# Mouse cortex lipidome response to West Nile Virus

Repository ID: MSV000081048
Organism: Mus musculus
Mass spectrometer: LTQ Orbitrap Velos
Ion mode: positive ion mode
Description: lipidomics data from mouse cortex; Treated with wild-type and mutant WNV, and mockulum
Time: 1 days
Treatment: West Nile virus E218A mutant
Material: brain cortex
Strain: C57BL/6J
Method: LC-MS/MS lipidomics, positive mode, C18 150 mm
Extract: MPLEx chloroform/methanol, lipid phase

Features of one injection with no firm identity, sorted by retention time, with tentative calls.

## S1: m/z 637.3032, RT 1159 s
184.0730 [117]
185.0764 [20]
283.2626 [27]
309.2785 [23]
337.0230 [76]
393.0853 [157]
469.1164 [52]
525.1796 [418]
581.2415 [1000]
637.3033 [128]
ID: Neutral losses: C4H8 to 581.2415. Ranked ion formulas (unconfirmed): C28H46N4NaO11+, score 0.09.

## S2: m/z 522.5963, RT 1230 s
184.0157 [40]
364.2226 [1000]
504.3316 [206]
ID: Best ion formula, uncertain: C36H76N+.

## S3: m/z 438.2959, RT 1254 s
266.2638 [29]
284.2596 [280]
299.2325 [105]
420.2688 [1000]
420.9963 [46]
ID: Composition C21H45NO6P+; not identified further. This scan alone may not settle the call. Some main peaks are unassigned, so the spectrum may be mixed.

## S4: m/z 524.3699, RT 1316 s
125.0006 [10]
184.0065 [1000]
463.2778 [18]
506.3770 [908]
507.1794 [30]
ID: Composition C26H55NO7P+; not identified further.

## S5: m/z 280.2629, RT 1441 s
95.0855 [163] = C7H11+
109.1011 [154] = C8H13+
114.0912 [78] = C6H12NO+
123.1167 [103] = C9H15+
128.1068 [80] = C7H14NO+
135.1166 [85] = C10H15+
149.1323 [90] = C11H17+
245.2260 [568] = C18H29+ (H2O + NH3 lost)
263.2367 [683] = C18H31O+ (NH3 lost)
280.2630 [1000] = C18H34NO+ (precursor)
ID: Probably FA 18:2 amide, C18H33NO, as [M+H]+.

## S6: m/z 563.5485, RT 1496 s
247.1957 [14]
248.2170 [13]
265.2035 [29]
266.2375 [20]
267.2947 [19]
282.2328 [1000] = C21H30+•
283.2354 [967]
284.0678 [15]
392.2226 [17]
547.4894 [14]
ID: Composition C36H71N2O2+; not identified further. This scan alone may not settle the call.

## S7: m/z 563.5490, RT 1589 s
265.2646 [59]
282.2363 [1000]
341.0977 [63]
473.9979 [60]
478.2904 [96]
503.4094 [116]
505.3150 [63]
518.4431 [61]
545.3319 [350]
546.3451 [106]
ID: Best ion formula, uncertain: C36H71N2O2+. This ion alone may not settle the call.

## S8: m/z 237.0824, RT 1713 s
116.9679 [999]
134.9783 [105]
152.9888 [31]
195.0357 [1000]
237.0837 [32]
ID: Probably not a sample metabolite as such: calcium adduct ion, CaC8H21O3S+.
